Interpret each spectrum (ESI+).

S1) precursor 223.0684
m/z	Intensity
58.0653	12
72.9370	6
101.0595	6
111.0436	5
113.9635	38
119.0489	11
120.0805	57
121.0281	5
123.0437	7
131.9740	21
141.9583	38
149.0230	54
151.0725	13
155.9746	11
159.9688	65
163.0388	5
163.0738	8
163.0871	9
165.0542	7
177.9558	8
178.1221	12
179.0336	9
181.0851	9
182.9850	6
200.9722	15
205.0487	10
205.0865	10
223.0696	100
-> The ion is C8H12N2NaO4+. This ion alone may not settle the call. Observed at 0.6 min.

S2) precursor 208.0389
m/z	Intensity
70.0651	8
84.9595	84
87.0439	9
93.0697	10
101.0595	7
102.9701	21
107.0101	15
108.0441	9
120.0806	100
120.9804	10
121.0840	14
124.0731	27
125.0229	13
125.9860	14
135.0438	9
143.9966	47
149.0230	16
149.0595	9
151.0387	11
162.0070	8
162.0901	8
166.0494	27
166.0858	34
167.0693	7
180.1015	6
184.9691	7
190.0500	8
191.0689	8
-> By mass alone: 101.0595 C5H9O2+, 87.0439 C4H7O2+, 70.0651 C4H8N+. No confident formula. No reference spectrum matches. Observed at 0.5 min.

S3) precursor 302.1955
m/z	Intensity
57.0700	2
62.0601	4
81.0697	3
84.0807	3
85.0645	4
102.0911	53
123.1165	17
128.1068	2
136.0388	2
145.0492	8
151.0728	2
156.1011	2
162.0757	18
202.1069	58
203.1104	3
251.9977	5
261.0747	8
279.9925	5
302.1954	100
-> Tentatively CC1(C)CC(O)CC(C)(C)N1CCOC(=O)CCC(=O)O or a related isomer (C15H27NO5, [M+H]+). Observed at 0.6 min.
Ranked candidates for C15H27NO5 [M+H]+: CC1(C)CC(O)CC(C)(C)N1CCOC(=O)CCC(=O)O 29% | CC1(C)CC(OC(=O)CCC(=O)O)CC(C)(C)N1CCO 3% | something else 68%
Peak assignments: m/z 302.1954 C15H28NO5+ (precursor) | m/z 202.1069 C9H16NO4+ (C6H12O lost) | m/z 162.0757 C6H12NO4+ (C9H16O lost) | m/z 145.0492 C6H9O4+ (C9H19NO lost) | m/z 123.1165 C9H15+ (C6H13NO5 lost) | m/z 102.0911 C5H12NO+ | m/z 85.0645 C5H9O+ | m/z 84.0807 C5H10N+ | m/z 81.0697 C6H9+ | m/z 62.0601 C2H8NO+

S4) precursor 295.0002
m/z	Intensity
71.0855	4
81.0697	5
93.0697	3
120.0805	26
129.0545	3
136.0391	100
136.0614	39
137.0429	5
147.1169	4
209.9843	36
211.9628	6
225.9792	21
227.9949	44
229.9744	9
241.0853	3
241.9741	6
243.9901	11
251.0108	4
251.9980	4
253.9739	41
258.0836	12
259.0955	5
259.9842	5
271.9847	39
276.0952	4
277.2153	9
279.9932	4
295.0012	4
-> Candidate ion formulas, none certain: C11H10Cl2N2NaO2+ (63% of fragment height). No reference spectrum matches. Observed at 0.5 min.

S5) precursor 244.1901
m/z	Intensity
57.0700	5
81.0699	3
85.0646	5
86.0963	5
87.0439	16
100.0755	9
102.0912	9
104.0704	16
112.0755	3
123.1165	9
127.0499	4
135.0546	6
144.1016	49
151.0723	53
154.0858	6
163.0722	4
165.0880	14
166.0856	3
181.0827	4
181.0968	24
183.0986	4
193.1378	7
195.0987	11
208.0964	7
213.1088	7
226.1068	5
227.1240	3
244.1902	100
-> Likely formula C13H25NO3 ([M+H]+, ion C13H26NO3+). Observed at 0.6 min.

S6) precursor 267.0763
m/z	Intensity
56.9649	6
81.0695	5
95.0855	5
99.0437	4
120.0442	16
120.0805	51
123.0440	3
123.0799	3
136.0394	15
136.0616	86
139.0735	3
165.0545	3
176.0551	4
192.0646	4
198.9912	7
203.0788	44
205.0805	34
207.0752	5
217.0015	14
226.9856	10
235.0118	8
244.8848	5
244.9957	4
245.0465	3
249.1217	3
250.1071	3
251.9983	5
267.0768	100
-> The ion is C10H16N2NaO3S+. This ion alone may not settle the call. Observed at 0.5 min.

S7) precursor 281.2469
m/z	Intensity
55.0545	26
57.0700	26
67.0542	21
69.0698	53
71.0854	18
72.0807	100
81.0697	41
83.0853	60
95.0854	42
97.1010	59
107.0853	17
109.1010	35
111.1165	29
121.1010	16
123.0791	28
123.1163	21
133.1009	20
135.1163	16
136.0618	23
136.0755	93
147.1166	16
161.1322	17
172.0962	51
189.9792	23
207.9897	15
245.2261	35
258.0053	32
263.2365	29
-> The ion is C18H33O2+. Observed at 0.6 min.
Peak assignments: m/z 263.2365 C18H31O+ (H2O lost) | m/z 245.2261 C18H29+ (2 H2O lost) | m/z 147.1166 C11H15+ (C7H18O2 lost) | m/z 135.1163 C10H15+ (C8H18O2 lost) | m/z 123.1163 C9H15+ (C9H18O2 lost) | m/z 111.1165 C8H15+ (C10H18O2 lost) | m/z 109.1010 C8H13+ (C10H20O2 lost) | m/z 107.0853 C8H11+ (C10H22O2 lost) | m/z 97.1010 C7H13+ (C11H20O2 lost) | m/z 95.0854 C7H11+ (C11H22O2 lost) | m/z 83.0853 C6H11+ (C12H22O2 lost) | m/z 81.0697 C6H9+ | m/z 71.0854 C5H11+ | m/z 69.0698 C5H9+ | m/z 67.0542 C5H7+ | m/z 57.0700 C4H9+ | m/z 55.0545 C4H7+

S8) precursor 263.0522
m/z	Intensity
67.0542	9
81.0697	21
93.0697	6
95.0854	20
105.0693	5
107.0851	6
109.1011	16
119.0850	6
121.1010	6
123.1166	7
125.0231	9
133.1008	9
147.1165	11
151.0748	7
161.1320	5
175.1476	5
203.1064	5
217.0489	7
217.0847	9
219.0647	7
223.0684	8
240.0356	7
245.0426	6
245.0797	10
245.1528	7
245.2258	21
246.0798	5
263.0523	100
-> Best ion formula, uncertain: C11H12NaO6+. This ion alone may not settle the call. Observed at 0.6 min.

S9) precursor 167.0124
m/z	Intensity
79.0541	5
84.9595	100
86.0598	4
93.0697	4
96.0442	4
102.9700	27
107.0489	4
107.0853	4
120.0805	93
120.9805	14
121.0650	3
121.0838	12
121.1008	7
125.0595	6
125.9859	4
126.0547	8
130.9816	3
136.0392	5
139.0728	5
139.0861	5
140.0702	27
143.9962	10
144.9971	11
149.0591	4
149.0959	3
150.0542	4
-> Likely calcium adduct ion: CaC5H7N2O2+. A better scan would help confirm this. Observed at 0.6 min.

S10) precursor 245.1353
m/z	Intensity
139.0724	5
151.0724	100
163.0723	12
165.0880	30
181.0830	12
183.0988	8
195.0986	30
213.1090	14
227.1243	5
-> Best ion formula, uncertain: C8H17N6O3+. A better scan would help confirm this. Observed at 0.6 min.
Ranked candidates for C8H16N6O3 [M+H]+: COCNc1nc(NCO)nc(NCOC)n1 25% | COCN(COC)c1nc(N)nc(NCO)n1 11% | something else 64%
Peak assignments: m/z 227.1243 C8H15N6O2+ (H2O lost) | m/z 213.1090 C7H13N6O2+ (CH4O lost) | m/z 195.0986 C7H11N6O+ (CH6O2 lost) | m/z 183.0988 C6H11N6O+ (C2H6O2 lost) | m/z 181.0830 C6H9N6O+ (C2H8O2 lost) | m/z 165.0880 C6H9N6+ (C2H8O3 lost) | m/z 163.0723 C6H7N6+ (C2H10O3 lost)

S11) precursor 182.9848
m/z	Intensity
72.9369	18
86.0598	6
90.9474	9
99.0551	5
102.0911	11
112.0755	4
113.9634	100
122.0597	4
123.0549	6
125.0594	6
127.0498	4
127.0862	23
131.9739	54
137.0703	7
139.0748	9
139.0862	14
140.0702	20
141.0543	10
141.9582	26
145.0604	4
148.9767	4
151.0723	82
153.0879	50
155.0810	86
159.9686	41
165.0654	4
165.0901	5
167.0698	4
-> Likely iron adduct ion: FeC5H7N2O2+. A better scan would help confirm this. Observed at 0.6 min.

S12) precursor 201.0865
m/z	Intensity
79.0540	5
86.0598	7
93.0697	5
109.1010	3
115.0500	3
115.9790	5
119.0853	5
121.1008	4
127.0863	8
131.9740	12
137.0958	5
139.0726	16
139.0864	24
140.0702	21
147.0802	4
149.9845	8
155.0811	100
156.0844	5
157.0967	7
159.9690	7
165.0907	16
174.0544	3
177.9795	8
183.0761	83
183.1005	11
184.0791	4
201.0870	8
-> Likely formula C8H12N2O4 ([M+H]+, ion C8H13N2O4+). Observed at 0.6 min.
Peak assignments: m/z 201.0870 C8H13N2O4+ (precursor) | m/z 183.0761 C8H11N2O3+ (H2O lost) | m/z 157.0967 C7H13N2O2+ (CO2 lost) | m/z 155.0811 C7H11N2O2+ (CH2O2 lost) | m/z 140.0702 C7H10NO2+ (CH3NO2 lost) | m/z 139.0864 C7H11N2O+ (CH2O3 lost) | m/z 127.0863 C6H11N2O+ (C2H2O3 lost) | m/z 93.0697 C7H9+ (CH4N2O4 lost) | m/z 86.0598 C4H8NO+ (C4H5NO3 lost) | m/z 79.0540 C6H7+ (C2H6N2O4 lost)

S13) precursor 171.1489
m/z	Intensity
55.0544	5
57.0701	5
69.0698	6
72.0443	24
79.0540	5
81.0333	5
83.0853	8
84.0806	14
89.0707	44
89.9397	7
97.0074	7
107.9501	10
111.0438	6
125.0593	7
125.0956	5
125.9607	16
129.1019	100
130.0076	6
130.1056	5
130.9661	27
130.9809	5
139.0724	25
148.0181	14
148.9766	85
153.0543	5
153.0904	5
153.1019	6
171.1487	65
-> Likely formula C9H18N2O ([M+H]+, ion C9H19N2O+). Observed at 0.6 min.
Ranked candidates for C9H18N2O [M+H]+: 3-Cyclohexyl-1,1-dimethylurea, CN(C)C(=O)NC1CCCCC1 18% | something else 82%
Peak assignments: m/z 171.1487 C9H19N2O+ (precursor) | m/z 129.1019 C6H13N2O+ (C3H6 lost) | m/z 125.0956 C8H13O+ (CH6N2 lost) | m/z 89.0707 C3H9N2O+ (C6H10 lost) | m/z 84.0806 C5H10N+ (C4H9NO lost) | m/z 83.0853 C6H11+ (C3H8N2O lost) | m/z 81.0333 C5H5O+ (C4H14N2 lost) | m/z 79.0540 C6H7+ (C3H12N2O lost) | m/z 72.0443 C3H6NO+ (C6H13N lost) | m/z 69.0698 C5H9+ (C4H10N2O lost) | m/z 57.0701 C4H9+ (C5H10N2O lost) | m/z 55.0544 C4H7+ (C5H12N2O lost)

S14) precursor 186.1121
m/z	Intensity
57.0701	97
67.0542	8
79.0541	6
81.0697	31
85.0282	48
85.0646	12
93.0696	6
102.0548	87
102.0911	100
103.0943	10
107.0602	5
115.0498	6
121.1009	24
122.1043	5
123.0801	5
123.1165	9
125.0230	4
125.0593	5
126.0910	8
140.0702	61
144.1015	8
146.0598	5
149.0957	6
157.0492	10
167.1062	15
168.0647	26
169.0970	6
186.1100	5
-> Likely formula C9H15NO3 ([M+H]+, ion C9H16NO3+). Observed at 0.6 min.
Ranked candidates for C9H15NO3 [M+H]+: CC(=O)CC(=O)NC(=O)CC(C)C (in silico) 7% | 2-methyl-N-(3-oxobutanoyl)butanamide, CCC(C)C(=O)NC(=O)CC(C)=O 6% | N-(3-oxobutanoyl)pentanamide, CCCCC(=O)NC(=O)CC(C)=O 4% | something else 83%
Peak assignments: m/z 186.1100 C9H16NO3+ (precursor) | m/z 144.1015 C7H14NO2+ (C2H2O lost) | m/z 140.0702 C7H10NO2+ (C2H6O lost) | m/z 126.0910 C7H12NO+ (C2H4O2 lost) | m/z 125.0593 C7H9O2+ (C2H7NO lost) | m/z 123.0801 C8H11O+ (CH5NO2 lost) | m/z 102.0911 C5H12NO+ (C4H4O2 lost) | m/z 102.0548 C4H8NO2+ (C5H8O lost) | m/z 93.0696 C7H9+ (C2H7NO3 lost) | m/z 85.0646 C5H9O+ (C4H7NO2 lost) | m/z 85.0282 C4H5O2+ (C5H11NO lost) | m/z 81.0697 C6H9+ (C3H7NO3 lost) | m/z 79.0541 C6H7+ (C3H9NO3 lost) | m/z 67.0542 C5H7+ (C4H9NO3 lost) | m/z 57.0701 C4H9+ (C5H7NO3 lost)

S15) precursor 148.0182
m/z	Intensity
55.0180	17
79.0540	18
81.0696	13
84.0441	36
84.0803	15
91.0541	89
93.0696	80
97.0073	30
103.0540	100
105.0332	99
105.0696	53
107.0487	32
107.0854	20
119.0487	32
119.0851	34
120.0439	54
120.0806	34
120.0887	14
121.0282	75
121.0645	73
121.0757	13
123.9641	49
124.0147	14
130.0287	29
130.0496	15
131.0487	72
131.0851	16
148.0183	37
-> By mass alone: 55.0180 C3H3O+. No confident formula. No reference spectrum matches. Observed at 0.6 min.

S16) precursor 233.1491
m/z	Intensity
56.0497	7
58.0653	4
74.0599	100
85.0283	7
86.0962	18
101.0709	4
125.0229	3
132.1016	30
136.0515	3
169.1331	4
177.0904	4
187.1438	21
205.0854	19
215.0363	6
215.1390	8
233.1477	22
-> Likely formula C10H20N2O4 ([M+H]+, ion C10H21N2O4+). Observed at 0.6 min.
Ranked candidates for C10H20N2O4 [M+H]+: Threonylleucine, CC(C)CC(NC(=O)C(N)C(C)O)C(=O)O 30% | Thr-Ile, CCC(C)C(NC(=O)C(N)C(C)O)C(=O)O 10% | something else 60%
Peak assignments: m/z 233.1477 C10H21N2O4+ (precursor) | m/z 215.1390 C10H19N2O3+ (H2O lost) | m/z 187.1438 C9H19N2O2+ (CH2O2 lost) | m/z 132.1016 C6H14NO2+ (C4H7NO2 lost) | m/z 86.0962 C5H12N+ (C5H9NO4 lost) | m/z 85.0283 C4H5O2+ (C6H16N2O2 lost) | m/z 74.0599 C3H8NO+ (C7H13NO3 lost) | m/z 56.0497 C3H6N+ (C7H15NO4 lost)

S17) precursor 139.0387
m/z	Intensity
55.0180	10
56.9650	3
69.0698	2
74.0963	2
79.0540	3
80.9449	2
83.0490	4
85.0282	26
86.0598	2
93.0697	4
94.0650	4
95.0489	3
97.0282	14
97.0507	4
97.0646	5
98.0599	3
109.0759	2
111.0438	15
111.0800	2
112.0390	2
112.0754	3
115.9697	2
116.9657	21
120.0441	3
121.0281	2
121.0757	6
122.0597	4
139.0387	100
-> The ion is C7H7O3+. A better scan would help confirm this. Observed at 0.6 min.
Peak assignments: m/z 139.0387 C7H7O3+ (precursor) | m/z 121.0281 C7H5O2+ (H2O lost) | m/z 111.0438 C6H7O2+ (CO lost) | m/z 97.0282 C5H5O2+ (C2H2O lost) | m/z 95.0489 C6H7O+ (CO2 lost) | m/z 85.0282 C4H5O2+ (C3H2O lost) | m/z 83.0490 C5H7O+ (C2O2 lost) | m/z 55.0180 C3H3O+ (C4H4O2 lost)

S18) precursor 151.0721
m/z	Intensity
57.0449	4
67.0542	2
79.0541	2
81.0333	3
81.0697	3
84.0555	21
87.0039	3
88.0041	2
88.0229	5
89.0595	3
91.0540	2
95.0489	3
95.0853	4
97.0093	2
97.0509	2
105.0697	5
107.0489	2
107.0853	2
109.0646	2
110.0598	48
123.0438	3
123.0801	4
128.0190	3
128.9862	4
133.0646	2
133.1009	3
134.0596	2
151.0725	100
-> By mass alone: 110.0598 C6H8NO+, 95.0853 C7H11+, 95.0489 C6H7O+, 89.0595 C4H9O2+, 84.0555 C3H6N3+, 81.0697 C6H9+, 81.0333 C5H5O+, 67.0542 C5H7+, 57.0449 C2H5N2+. No confident formula. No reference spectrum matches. Observed at 0.6 min.

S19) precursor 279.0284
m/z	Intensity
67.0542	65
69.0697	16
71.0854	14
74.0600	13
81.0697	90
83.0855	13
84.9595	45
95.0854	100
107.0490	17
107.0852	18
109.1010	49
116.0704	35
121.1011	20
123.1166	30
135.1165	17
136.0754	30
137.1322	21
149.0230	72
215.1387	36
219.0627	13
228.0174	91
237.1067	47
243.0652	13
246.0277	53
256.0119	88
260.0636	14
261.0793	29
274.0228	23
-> By mass alone: 116.0704 C5H10NO2+, 107.0490 C7H7O+, 83.0855 C6H11+, 81.0697 C6H9+, 74.0600 C3H8NO+, 71.0854 C5H11+, 69.0697 C5H9+, 67.0542 C5H7+. No confident formula. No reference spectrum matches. Observed at 0.6 min.

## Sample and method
Organism or sample type: Alternaria
MS platform: Q Exactive
Material: fungal culture extract
Time: 3 weeks
Method: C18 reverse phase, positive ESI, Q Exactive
Extract: ethyl acetate
Project: Chemical and Genetic Fungal Diversity
